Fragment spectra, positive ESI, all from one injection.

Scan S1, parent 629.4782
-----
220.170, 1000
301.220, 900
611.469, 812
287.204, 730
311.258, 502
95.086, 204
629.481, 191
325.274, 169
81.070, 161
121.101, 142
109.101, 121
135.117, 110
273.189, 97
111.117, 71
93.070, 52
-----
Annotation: Ion formula probably C36H69O6S+. Estimated probability 0.60. RT 1210 s.
Candidates for C36H68O6S [M+H]+, with the chance of each: CCCCCCCCCCCCCCC(=O)OC(CO)COC(=O)CCCCCCCCCCCCCCCSC(C)=O: 0.29; CCCCCCCCCCCCCCCC(=O)OC(CO)COC(=O)CCCCCCCCCCCCCCSC(C)=O: 0.08; something else: 0.63
Fragment ions: 81.070 C6H9+; 93.070 C7H9+; 95.086 C7H11+; 109.101 C8H13+; 111.117 C8H15+; 135.117 C10H15+; 273.189 C15H29O2S+; 287.204 C16H31O2S+; 301.220 C17H33O2S+; 311.258 C19H35O3+; 325.274 C20H37O3+; 611.469 C36H67O5S+ loss of H2O; 629.481 precursor

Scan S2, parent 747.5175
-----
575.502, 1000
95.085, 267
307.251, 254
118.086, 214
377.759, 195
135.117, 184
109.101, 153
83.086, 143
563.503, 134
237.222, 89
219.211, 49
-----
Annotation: Ion formula probably C40H76O10P+. Estimated probability 0.60. RT 1211 s.
Fragment ions: 83.086 C6H11+; 95.085 C7H11+; 109.101 C8H13+; 135.117 C10H15+; 219.211 C16H27+; 237.222 C16H29O+; 563.503 C36H67O4+; 575.502 C37H67O4+

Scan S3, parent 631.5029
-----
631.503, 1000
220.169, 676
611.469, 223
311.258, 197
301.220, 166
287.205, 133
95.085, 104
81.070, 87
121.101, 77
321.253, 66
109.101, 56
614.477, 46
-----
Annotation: Low-mass fragments fit 109.101 C8H13+, 95.085 C7H11+, 81.070 C6H9+. Formula: undetermined. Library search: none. RT 1215 s.

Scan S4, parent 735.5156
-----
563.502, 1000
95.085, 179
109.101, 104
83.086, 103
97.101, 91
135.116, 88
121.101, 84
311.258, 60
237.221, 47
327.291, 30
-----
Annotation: Ion formula probably C39H76O10P+. Estimated probability 0.69. RT 1222 s.
Fragment ions: 83.086 C6H11+; 95.085 C7H11+; 97.101 C7H13+; 109.101 C8H13+; 135.116 C10H15+; 237.221 C16H29O+; 311.258 C19H35O3+; 563.502 C36H67O4+

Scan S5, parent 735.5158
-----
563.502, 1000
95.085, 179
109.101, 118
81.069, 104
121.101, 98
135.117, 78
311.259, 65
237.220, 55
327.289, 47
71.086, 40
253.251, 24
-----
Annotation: Ion formula probably C39H76O10P+. Class: Glycerophospholipids. Estimated probability 0.69. RT 1223 s.
Fragment ions: 81.069 C6H9+; 95.085 C7H11+; 109.101 C8H13+; 135.117 C10H15+; 311.259 C19H35O3+; 327.289 C20H39O3+; 563.502 C36H67O4+

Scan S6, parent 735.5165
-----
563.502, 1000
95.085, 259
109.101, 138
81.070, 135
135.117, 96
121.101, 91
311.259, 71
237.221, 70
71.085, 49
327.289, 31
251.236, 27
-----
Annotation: Ion formula probably C39H76O10P+. Class: Glycerophospholipids. Estimated probability 0.69. RT 1224 s.
Fragment ions: 71.085 C5H11+; 81.070 C6H9+; 95.085 C7H11+; 109.101 C8H13+; 135.117 C10H15+; 237.221 C16H29O+; 311.259 C19H35O3+; 563.502 C36H67O4+

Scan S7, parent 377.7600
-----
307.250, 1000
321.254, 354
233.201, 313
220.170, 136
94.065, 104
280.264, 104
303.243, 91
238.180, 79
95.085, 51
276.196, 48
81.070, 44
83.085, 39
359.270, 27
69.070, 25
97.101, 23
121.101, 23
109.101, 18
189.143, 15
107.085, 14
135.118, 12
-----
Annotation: Low-mass fragments fit 95.085 C7H11+, 94.065 C6H8N+. Formula: undetermined. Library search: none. RT 1229 s.

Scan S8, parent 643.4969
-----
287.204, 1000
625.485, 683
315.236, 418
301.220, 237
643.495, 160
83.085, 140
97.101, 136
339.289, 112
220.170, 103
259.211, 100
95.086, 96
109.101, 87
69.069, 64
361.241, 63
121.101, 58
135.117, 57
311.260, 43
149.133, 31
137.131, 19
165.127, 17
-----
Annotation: Losses from the precursor: H2O to 625.485. Low-mass fragments fit 135.117 C10H15+, 109.101 C8H13+, 97.101 C7H13+, 95.086 C7H11+, 83.085 C6H11+, 69.069 C5H9+. Formula: undetermined. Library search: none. RT 1232 s.

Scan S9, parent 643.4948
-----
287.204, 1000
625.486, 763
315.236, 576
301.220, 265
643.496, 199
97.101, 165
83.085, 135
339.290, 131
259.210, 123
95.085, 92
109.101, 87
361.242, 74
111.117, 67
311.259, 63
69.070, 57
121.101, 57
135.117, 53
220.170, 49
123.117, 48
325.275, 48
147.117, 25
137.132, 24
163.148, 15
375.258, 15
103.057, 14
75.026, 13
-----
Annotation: Losses from the precursor: H2O to 625.486. Low-mass fragments fit 135.117 C10H15+, 111.117 C8H15+, 109.101 C8H13+, 97.101 C7H13+, 95.085 C7H11+, 83.085 C6H11+, 69.070 C5H9+. Formula: undetermined. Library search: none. RT 1233 s.

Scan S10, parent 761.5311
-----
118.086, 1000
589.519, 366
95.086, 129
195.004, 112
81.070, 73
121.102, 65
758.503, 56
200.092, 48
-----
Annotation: Low-mass fragments fit 118.086 C5H12NO2+, 95.086 C7H11+, 81.070 C6H9+. Formula: undetermined. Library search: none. RT 1235 s.

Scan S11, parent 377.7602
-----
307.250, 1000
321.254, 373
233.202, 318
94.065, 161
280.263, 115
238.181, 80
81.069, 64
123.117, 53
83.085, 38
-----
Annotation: Low-mass fragments fit 123.117 C9H15+, 94.065 C6H8N+, 81.069 C6H9+. Formula: undetermined. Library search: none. RT 1243 s.

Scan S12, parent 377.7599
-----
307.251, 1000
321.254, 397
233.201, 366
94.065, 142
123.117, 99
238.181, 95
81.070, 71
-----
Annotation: Low-mass fragments fit 123.117 C9H15+, 94.065 C6H8N+, 81.070 C6H9+. Formula: undetermined. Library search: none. RT 1244 s.

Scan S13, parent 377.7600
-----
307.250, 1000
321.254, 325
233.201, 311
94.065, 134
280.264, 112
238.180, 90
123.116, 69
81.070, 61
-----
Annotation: Low-mass fragments fit 94.065 C6H8N+, 81.070 C6H9+. Formula: undetermined. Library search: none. RT 1245 s.

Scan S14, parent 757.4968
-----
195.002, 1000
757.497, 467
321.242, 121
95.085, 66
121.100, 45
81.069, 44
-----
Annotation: Ion C39H75NaO10P+, likely [M+Na]+ of C39H75O10P; structure open. Class: Glycerophospholipids. Estimated probability 0.89. RT 1255 s.
Fragment ions: 81.069 C6H9+; 95.085 C7H11+; 195.002 C3H9NaO6P+; 321.242 C20H33O3+; 757.497 precursor

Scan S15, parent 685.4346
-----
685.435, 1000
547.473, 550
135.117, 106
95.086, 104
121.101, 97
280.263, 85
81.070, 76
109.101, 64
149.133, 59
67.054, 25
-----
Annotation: Ion formula probably C42H63NaO4P+. Another ion of the same compound would help confirm this. RT 1393 s.

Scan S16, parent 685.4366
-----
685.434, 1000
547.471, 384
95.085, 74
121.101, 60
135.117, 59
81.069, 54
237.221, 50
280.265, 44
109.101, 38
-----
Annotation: Ion formula probably C42H63NaO4P+. Another ion of the same compound would help confirm this. RT 1394 s.

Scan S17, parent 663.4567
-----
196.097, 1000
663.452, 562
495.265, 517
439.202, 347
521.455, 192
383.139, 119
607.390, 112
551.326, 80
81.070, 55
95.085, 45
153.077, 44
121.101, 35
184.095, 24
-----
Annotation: Ion formula probably C42H64O4P+. RT 1395 s.

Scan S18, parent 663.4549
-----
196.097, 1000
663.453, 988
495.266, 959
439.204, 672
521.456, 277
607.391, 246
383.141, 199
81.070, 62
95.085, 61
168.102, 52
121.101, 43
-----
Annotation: Ion formula probably C42H64O4P+. Estimated probability 0.60. RT 1396 s.
Candidates for C42H63O4P [M+H]+, with the chance of each: Tris(2,4-di-tert-butylphenyl)phosphate, CC(C)(C)c1ccc(OP(=O)(Oc2ccc(C(C)(C)C)cc2C(C)(C)C)Oc2ccc(C(C)(C)C)cc2C(C)(C)C)c(C(C)(C)C)c1: 0.30; tris(3,5-ditert-butylphenyl) phosphate, CC(C)(C)c1cc(OP(=O)(Oc2cc(C(C)(C)C)cc(C(C)(C)C)c2)Oc2cc(C(C)(C)C)cc(C(C)(C)C)c2)cc(C(C)(C)C)c1: 0.06; tris(2,5-ditert-butylphenyl) phosphate, CC(C)(C)c1ccc(C(C)(C)C)c(OP(=O)(Oc2cc(C(C)(C)C)ccc2C(C)(C)C)Oc2cc(C(C)(C)C)ccc2C(C)(C)C)c1: 0.05; something else: 0.59
Fragment ions: 81.070 C6H9+; 95.085 C7H11+; 383.141 C22H24O4P+; 439.204 C26H32O4P+; 495.266 C30H40O4P+; 607.391 C38H56O4P+ loss of C4H8; 663.453 precursor

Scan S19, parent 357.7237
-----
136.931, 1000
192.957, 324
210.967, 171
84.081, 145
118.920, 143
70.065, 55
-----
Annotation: Reads as inorganic or metal-containing ion. Estimated probability 0.80. RT 1428 s.

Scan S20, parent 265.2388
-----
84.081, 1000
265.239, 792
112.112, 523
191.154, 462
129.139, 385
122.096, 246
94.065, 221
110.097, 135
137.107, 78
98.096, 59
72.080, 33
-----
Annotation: Ion C15H29N4+, likely [M+H]+ of C15H28N4; structure open. Estimated probability 0.72. RT 1442 s.
Candidates for C15H28N4 [M+H]+, with the chance of each: NCCCNCCCCNCCCc1cccnc1 (in silico): 0.17; something else: 0.83
Fragment ions: 84.081 C5H10N+; 94.065 C6H8N+; 98.096 C6H12N+; 110.097 C7H12N+; 112.112 C7H14N+; 122.096 C8H12N+; 129.139 C7H17N2+; 137.107 C8H13N2+; 191.154 C12H19N2+ loss of C3H10N2; 265.239 precursor

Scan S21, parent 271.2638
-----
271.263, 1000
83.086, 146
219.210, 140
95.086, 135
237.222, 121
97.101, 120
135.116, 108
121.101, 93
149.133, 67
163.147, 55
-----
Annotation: [M+H]+ of C17H34O2; a weak lead is Methyl hexadecanoate, CCCCCCCCCCCCCCCC(=O)OC or something close to it. Class: Fatty Acyls. Estimated probability 0.61. RT 1542 s.
Candidates for C17H34O2 [M+H]+, with the chance of each: Methyl hexadecanoate, CCCCCCCCCCCCCCCC(=O)OC: 0.61; something else: 0.39
Fragment ions: 83.086 C6H11+; 95.086 C7H11+; 97.101 C7H13+; 135.116 C10H15+; 149.133 C11H17+; 219.210 C16H27+ loss of CH8O2; 237.222 C16H29O+ loss of CH6O; 271.263 precursor

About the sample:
Source: Vibrio
Acquired on: impact II
Medium: agar
Extract: Lyophilized
Strain: Of5-H9
Study: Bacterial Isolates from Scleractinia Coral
